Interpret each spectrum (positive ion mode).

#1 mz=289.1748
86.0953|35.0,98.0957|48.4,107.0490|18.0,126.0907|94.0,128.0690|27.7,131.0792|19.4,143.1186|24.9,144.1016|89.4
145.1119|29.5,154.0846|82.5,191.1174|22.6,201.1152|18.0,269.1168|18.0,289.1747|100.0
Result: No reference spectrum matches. Formula: undetermined. Precursor loses C8H13NO5 to 86.0953. Small ions: 144.1016 C7H14NO2+, 126.0907 C7H12NO+, 98.0957 C6H12N+, 86.0953 C5H12N+. Possible markers: 86.0953 (leucine or isoleucine immonium). Observed at 37 s.

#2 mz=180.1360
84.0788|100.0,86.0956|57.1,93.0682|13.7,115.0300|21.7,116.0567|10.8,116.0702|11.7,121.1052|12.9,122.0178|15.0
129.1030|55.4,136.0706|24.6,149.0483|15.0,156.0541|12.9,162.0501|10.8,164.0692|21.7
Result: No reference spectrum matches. Formula: undetermined. Small ions: 86.0956 C5H12N+. Possible markers: 86.0956 (leucine or isoleucine immonium). Observed at 45 s.

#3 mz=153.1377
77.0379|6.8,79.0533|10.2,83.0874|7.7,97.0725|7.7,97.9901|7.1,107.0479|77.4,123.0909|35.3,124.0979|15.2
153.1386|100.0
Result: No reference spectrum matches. Formula: undetermined. Small ions: 123.0909 C7H11N2+, 79.0533 C6H7+. Observed at 83 s.

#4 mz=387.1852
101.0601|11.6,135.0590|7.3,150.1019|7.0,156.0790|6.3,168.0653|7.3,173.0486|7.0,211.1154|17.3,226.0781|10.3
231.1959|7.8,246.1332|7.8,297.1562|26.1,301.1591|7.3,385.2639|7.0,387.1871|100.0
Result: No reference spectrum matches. Formula: undetermined. Small ions: 150.1019 C8H12N3+. Observed at 86 s.

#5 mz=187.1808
79.0534|9.2 C6H7+,81.0701|10.0 C6H9+,89.1076|5.1 C4H13N2+ loss of C6H10O,127.0809|6.6,128.1035|5.1,129.1018|9.8 C6H13N2O+ loss of C4H10,136.0272|6.8,142.0616|8.7
146.9585|5.6,170.0572|7.0,170.1522|69.3 C10H20NO+ loss of NH3,177.0211|5.5,181.0495|6.2,187.1806|100.0 C10H23N2O+ (precursor)
Result: Best ion formula, uncertain: C10H23N2O+. Observed at 96 s.

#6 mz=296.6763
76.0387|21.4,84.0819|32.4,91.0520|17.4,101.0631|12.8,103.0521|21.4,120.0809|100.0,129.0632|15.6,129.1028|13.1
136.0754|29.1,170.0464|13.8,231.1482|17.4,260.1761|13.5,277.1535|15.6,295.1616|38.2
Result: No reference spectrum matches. Formula: undetermined. Small ions: 76.0387 C2H6NO2+. Observed at 132 s.

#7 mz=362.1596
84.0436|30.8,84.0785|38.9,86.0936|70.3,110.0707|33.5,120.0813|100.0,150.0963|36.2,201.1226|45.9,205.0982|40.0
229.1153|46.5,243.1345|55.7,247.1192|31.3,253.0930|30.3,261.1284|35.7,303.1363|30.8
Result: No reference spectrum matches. Formula: undetermined. Small ions: 110.0707 C5H8N3+, 84.0436 C4H6NO+. Possible markers: 110.0707 (histidine immonium), 84.0436 (glutamate or glutamine fragment). Observed at 139 s.

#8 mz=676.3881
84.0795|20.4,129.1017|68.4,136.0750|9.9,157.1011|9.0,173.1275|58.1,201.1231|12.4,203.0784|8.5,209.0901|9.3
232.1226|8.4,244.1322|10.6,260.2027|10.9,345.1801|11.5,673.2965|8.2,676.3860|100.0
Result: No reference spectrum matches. Formula: undetermined. Small ions: 173.1275 C8H17N2O2+, 136.0750 C8H10NO+, 129.1017 C6H13N2O+. Observed at 142 s.

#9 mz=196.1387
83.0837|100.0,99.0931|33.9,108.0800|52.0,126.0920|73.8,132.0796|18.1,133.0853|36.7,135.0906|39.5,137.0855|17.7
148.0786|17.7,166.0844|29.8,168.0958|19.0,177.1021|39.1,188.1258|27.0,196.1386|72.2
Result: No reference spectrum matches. Formula: undetermined. Observed at 145 s.

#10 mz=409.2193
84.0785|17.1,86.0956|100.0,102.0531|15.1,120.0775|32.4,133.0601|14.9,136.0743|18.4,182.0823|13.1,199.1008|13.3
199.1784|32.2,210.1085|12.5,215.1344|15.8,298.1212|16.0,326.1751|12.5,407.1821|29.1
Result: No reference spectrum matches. Formula: undetermined. Small ions: 86.0956 C5H12N+. Possible markers: 86.0956 (leucine or isoleucine immonium). Observed at 146 s.

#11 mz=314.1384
83.0834|8.8,105.0683|61.4 C8H9+,107.0493|13.0 C7H7O+,119.0451|16.0,119.0612|8.6,120.0802|48.7 C8H10N+,123.0441|38.0 C7H7O2+,136.0733|100.0
137.0786|19.0,147.0413|9.4,165.0553|49.0 C12H7N+•,166.0864|35.4,182.0792|67.9 C9H12NO3+,183.0835|25.2
Result: Composition C18H20NO4+; not identified further. Likely class: Carboxylic acids and derivatives. Observed at 173 s.

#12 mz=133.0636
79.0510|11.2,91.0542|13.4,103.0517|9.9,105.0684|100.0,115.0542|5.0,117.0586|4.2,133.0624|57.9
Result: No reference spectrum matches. Formula: undetermined. Precursor loses CO to 105.0684. Small ions: 91.0542 C7H7+. Observed at 174 s.

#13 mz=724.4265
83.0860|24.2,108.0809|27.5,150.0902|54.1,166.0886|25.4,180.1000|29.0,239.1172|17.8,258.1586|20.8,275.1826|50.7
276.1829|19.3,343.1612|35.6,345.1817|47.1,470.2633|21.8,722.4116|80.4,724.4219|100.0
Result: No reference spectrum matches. Formula: undetermined. Small ions: 150.0902 C9H12NO+. Observed at 186 s.

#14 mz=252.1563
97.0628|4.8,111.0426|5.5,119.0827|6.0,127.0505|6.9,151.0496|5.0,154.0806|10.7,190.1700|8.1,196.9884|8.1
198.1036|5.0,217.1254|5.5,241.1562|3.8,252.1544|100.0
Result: Composition C12H23NNaO3+; not identified further. This ion alone may not settle the call. Observed at 192 s.

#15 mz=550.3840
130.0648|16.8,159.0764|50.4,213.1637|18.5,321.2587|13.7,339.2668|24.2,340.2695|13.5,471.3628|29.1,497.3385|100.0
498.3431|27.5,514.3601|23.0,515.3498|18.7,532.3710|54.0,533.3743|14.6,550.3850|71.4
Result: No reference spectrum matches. Formula: undetermined. Precursor loses H2O to 532.3710, 2 H2O to 514.3601. Small ions: 130.0648 C9H8N+. Possible markers: 130.0648 (indole methylene). Observed at 202 s.

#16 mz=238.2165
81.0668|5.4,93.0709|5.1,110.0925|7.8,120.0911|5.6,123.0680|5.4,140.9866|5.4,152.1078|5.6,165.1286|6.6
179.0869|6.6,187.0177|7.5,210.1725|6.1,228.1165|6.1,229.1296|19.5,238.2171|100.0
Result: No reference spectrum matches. Formula: undetermined. Observed at 224 s.

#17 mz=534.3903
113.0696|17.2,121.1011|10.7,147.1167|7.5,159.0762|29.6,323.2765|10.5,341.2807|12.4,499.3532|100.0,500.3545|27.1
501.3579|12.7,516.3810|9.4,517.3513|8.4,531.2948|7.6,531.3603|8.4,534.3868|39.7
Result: Best ion formula, uncertain: C30H52N3O5+. Observed at 233 s.

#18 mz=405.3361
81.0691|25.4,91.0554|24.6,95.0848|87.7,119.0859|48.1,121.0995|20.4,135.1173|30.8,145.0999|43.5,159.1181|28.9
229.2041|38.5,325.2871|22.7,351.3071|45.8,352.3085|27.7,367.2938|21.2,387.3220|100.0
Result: Composition C26H45O3+; not identified further. Observed at 245 s.

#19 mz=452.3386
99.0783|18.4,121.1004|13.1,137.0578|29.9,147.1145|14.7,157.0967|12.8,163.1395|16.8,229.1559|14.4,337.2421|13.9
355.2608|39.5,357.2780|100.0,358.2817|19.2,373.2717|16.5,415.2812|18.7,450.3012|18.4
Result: Best ion formula, uncertain: C26H46NO5+. This scan alone may not settle the call. Observed at 255 s.

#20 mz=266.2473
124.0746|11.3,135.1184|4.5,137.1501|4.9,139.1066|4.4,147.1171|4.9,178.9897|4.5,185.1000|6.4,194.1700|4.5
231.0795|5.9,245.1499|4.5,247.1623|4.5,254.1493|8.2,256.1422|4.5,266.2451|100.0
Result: Best ion formula, uncertain: C17H32NO+. Observed at 261 s.

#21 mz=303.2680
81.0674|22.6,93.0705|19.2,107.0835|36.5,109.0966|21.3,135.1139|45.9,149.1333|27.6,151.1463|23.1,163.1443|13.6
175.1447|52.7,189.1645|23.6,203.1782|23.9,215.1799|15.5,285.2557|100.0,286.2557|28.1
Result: Composition C21H35O+; not identified further. Observed at 264 s.

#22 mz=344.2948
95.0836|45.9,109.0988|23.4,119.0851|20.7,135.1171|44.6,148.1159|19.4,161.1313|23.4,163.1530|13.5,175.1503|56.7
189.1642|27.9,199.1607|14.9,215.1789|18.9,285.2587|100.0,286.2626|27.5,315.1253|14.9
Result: Best ion formula, uncertain: C23H38NO+. Much of the strong signal is not assigned to this ion. Observed at 264 s.

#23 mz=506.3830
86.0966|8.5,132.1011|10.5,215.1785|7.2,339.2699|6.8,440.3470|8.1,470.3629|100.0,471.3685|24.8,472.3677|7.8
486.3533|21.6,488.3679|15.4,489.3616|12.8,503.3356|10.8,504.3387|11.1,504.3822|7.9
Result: Likely formula C30H51NO5 ([M+H]+, ion C30H52NO5+). Observed at 271 s.

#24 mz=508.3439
105.0706|14.3,119.0848|16.8 C9H11+,150.0579|100.0 C5H12NO2S+,199.1463|13.2 C15H19+,323.2788|14.0,341.2819|42.0 C24H37O+,342.2826|14.0,379.1919|15.7 C21H31O4S+
393.2067|23.7 C22H33O4S+,451.2209|15.0,452.2213|46.7,453.2245|13.2,490.3409|71.3,505.3469|28.5
Result: Best ion formula, uncertain: C29H50NO4S+. Observed at 299 s.

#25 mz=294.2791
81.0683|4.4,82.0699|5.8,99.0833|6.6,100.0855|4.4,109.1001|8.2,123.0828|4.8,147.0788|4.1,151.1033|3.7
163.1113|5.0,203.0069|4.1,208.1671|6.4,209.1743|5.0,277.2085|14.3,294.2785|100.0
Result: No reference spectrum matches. Formula: undetermined. Small ions: 109.1001 C8H13+. Observed at 302 s.

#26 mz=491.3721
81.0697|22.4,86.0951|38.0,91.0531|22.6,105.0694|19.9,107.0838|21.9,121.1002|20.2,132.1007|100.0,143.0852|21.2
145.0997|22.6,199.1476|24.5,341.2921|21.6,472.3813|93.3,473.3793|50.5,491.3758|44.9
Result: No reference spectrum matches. Formula: undetermined. Small ions: 145.0997 C11H13+, 143.0852 C11H11+, 132.1007 C6H14NO2+, 121.1002 C9H13+, 105.0694 C8H9+, 91.0531 C7H7+, 81.0697 C6H9+. Possible markers: 91.0531 (benzyl or tropylium). Observed at 320 s.

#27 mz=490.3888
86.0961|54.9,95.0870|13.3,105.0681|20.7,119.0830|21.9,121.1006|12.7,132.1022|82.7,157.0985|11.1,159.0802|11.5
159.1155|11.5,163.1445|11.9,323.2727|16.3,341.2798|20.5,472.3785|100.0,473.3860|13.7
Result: Composition C30H52NO4+; not identified further. Observed at 320 s.

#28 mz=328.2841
85.1010|7.9 C6H13+,104.0681|7.1,109.1017|10.9,111.1211|6.0,118.0849|100.0 C5H12NO2+,120.0905|4.3,120.9981|4.3,154.0878|5.7
211.2038|14.5 C14H27O+,238.2271|4.9,298.6834|4.6,310.2689|8.8,311.2700|11.0,326.3790|81.6
Result: [M+H]+ of C19H37NO3; a weak lead is Val-C14:0, CCCCCCCCCCCCCC(=O)NC(C(=O)O)C(C)C or something close to it. Likely class: Carboxylic acids and derivatives. Observed at 349 s.
Ranked candidates for C19H37NO3 [M+H]+: 0.14 Val-C14:0, CCCCCCCCCCCCCC(=O)NC(C(=O)O)C(C)C; 0.86 none of these

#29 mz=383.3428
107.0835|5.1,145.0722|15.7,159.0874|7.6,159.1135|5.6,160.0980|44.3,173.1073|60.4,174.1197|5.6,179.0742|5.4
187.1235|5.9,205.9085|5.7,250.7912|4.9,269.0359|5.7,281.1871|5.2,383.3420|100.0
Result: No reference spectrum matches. Formula: undetermined. Observed at 358 s.

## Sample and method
Source: Homo sapiens
Acquired on: maXis
Material: feces
Method: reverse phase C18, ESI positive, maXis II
Clinical group: healthy
Extract: methanol-water (1:1)
Title: twin study
